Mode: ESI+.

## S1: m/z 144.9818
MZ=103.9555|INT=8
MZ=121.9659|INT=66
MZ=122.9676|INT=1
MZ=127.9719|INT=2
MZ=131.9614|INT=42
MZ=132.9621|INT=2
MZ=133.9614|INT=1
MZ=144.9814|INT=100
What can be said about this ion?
Reads as inorganic or metal-containing ion. Eluted at 9.1 min.

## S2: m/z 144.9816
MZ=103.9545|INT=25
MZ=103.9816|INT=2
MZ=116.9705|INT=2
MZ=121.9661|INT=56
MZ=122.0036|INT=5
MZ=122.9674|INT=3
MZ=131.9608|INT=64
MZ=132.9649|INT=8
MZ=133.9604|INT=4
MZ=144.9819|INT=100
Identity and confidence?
Reads as inorganic or metal-containing ion. Eluted at 9.1 min.

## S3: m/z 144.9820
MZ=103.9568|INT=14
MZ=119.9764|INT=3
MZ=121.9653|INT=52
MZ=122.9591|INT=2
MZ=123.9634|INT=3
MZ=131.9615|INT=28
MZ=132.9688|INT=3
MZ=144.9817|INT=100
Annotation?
Reads as inorganic or metal-containing ion. Eluted at 9.2 min.

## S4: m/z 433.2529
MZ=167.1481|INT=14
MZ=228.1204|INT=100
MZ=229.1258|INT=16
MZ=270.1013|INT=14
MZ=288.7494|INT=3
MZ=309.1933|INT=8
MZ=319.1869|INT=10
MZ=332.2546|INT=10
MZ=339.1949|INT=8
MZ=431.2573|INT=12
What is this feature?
[2M+Na]+ of C9H19NO4, probably Dexpanthenol, CC(C)(CO)C(O)C(=O)NCCCO. This ion alone may not settle the call. Eluted at 9.2 min.

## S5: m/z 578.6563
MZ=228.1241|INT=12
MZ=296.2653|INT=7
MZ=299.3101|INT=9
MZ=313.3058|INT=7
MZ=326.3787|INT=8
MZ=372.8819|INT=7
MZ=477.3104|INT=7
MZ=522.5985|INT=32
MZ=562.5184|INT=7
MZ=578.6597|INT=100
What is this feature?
Best ion formula, uncertain: C40H84N+. This scan alone may not settle the call. Eluted at 9.2 min.

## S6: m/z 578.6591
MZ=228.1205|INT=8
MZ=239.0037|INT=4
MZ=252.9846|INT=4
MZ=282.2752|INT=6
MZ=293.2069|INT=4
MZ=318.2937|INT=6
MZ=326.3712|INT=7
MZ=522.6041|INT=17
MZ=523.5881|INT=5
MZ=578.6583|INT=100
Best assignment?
Best ion formula, uncertain: C40H84N+. This scan alone may not settle the call. Eluted at 9.2 min.

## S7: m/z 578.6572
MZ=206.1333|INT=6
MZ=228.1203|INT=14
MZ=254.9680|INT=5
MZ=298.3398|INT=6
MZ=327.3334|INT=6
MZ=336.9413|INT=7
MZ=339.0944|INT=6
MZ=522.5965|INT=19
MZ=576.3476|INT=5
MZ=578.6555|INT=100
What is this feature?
Best ion formula, uncertain: C40H84N+. This scan alone may not settle the call. Eluted at 9.3 min.

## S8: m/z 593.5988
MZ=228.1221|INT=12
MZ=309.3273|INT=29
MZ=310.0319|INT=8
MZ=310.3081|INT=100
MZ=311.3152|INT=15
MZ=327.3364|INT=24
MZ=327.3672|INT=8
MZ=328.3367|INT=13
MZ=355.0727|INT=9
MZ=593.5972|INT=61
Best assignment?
[M+H]+ of C38H76N2O2; probably CCCCCCCCCCCCCCCCCC(=O)NCCNC(=O)CCCCCCCCCCCCCCCCC or a near isomer. Likely class: Fatty Acyls. Eluted at 9.3 min.
Chance of each structure for C38H76N2O2 [M+H]+: CCCCCCCCCCCCCCCCCC(=O)NCCNC(=O)CCCCCCCCCCCCCCCCC: 0.72; something else: 0.28
Peaks: 309.3273 C20H41N2+; 310.3081 C20H40NO+; 327.3364 C20H43N2O+; 593.5972 C38H77N2O2+ precursor

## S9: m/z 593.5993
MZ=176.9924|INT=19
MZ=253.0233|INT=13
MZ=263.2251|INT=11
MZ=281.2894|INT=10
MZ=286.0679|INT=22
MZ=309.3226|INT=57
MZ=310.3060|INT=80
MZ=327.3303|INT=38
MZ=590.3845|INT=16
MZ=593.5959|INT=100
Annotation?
Best ion formula, uncertain: C38H77N2O2+. Eluted at 9.4 min.

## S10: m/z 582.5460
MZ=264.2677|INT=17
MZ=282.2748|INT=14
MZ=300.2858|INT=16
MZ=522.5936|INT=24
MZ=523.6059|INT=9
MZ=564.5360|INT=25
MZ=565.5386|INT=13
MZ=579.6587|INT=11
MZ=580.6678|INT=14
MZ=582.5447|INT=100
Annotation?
Tentatively the lipid Cer 36:1;O3 (C36H71NO4, [M+H]+). Eluted at 9.6 min.

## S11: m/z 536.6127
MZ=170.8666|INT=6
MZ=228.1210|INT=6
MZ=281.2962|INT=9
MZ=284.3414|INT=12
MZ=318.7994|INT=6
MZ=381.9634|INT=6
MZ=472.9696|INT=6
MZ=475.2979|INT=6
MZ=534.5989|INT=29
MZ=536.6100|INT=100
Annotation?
Best ion formula, uncertain: C37H78N+. Eluted at 9.6 min.

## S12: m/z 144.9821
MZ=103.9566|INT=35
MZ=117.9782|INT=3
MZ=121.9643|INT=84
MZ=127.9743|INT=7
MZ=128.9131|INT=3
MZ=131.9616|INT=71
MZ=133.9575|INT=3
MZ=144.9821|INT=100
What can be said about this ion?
Reads as inorganic or metal-containing ion. Eluted at 9.6 min.

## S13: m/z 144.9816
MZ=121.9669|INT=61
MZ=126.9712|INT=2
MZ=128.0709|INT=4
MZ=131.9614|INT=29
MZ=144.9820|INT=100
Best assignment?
Best ion formula, uncertain: C2H7ClO3P+. Eluted at 9.7 min.

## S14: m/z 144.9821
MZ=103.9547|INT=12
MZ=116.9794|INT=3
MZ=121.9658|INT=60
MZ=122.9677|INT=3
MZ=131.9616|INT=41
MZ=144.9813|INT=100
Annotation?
Reads as inorganic or metal-containing ion. Eluted at 9.7 min.

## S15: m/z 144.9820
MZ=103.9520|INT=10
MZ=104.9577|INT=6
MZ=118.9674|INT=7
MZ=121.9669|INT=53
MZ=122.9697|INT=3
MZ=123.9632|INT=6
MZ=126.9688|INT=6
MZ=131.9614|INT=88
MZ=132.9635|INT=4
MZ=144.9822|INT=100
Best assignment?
Best ion formula, uncertain: C5H2N2NaS+. This scan alone may not settle the call. Some main peaks are unassigned, so the spectrum may be mixed. Eluted at 9.7 min.

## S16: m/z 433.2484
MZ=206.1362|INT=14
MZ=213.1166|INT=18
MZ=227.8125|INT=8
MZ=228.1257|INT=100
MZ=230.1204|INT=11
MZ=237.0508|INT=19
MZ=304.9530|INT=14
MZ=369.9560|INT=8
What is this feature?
Best ion formula, uncertain: C18H38N2NaO8+. This ion alone may not settle the call. Eluted at 9.7 min.
Peaks: 206.1362 C9H20NO4+

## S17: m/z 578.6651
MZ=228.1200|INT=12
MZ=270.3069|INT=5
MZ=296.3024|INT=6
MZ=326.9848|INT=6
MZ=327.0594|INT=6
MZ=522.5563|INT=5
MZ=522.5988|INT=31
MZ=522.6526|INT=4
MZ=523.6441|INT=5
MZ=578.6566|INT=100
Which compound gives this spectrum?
Best ion formula, uncertain: C40H84N+. This scan alone may not settle the call. Eluted at 9.8 min.

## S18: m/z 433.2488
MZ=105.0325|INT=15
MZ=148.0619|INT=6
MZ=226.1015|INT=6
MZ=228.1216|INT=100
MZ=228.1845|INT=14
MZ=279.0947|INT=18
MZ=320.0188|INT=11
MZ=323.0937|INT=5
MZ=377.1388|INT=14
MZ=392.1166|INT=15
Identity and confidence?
Best ion formula, uncertain: C18H38N2NaO8+. This ion alone may not settle the call. Eluted at 9.8 min.
Peaks: 148.0619 C5H10NO4+

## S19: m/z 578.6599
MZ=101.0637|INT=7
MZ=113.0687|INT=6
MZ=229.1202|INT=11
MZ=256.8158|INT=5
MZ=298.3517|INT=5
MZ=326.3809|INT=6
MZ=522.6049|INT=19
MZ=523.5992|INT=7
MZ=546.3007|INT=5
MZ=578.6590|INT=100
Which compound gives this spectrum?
Best ion formula, uncertain: C40H84N+. This scan alone may not settle the call. Eluted at 9.9 min.

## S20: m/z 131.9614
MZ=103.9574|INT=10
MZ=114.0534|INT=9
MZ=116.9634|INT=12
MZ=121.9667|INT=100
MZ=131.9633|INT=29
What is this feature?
Reads as inorganic or metal-containing ion. This scan alone may not settle the call. Eluted at 9.9 min.

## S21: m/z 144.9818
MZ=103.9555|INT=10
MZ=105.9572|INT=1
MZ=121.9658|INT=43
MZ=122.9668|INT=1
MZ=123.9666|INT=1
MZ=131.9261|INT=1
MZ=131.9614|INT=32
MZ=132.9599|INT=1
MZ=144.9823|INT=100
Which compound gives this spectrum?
Reads as inorganic or metal-containing ion. Eluted at 9.9 min.

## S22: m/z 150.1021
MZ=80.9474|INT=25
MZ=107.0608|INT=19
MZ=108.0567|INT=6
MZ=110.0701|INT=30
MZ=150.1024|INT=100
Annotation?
Ion C8H12N3+, likely [M+H]+ of C8H11N3; structure open. Eluted at 9.9 min.
Chance of each structure for C8H11N3 [M+H]+: 2-methyl-1,2,3,4-tetrahydropyrido[2,3-b]pyrazine, CC1CNc2ncccc2N1: 0.37; N-[4-methyl-1-[(Z)-prop-1-enyl]imidazol-2-yl]methanimine, C=Nc1nc(C)cn1C=CC: 0.08; 2,3,4,5-tetrahydro-1H-pyrido[3,4-b][1,4]diazepine, c1cc2c(cn1)NCCCN2: 0.05; 4-N-cyclopropylpyridine-3,4-diamine, Nc1cnccc1NC1CC1: 0.05; something else: 0.45
Peaks: 107.0608 C6H7N2+; 108.0567 C5H6N3+; 110.0701 C5H8N3+; 150.1024 C8H12N3+ precursor

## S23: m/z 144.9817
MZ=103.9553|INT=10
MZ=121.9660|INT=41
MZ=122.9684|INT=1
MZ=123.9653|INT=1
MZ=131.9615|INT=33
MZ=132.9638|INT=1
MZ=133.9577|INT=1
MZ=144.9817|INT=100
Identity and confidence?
Reads as inorganic or metal-containing ion. Eluted at 9.9 min.

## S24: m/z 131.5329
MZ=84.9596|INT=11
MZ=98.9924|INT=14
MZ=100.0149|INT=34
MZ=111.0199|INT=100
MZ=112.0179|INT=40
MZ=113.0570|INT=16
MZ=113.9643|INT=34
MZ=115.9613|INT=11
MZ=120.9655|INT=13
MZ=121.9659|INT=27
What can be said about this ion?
Reads as inorganic or metal-containing ion. This scan alone may not settle the call. Eluted at 10.0 min.

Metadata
Instrument: maXis
Preparation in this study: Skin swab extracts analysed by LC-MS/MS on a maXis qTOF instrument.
This injection: run type: pooled QC
Dataset: skin swabs
Tags: skin swabs, lesions
MassIVE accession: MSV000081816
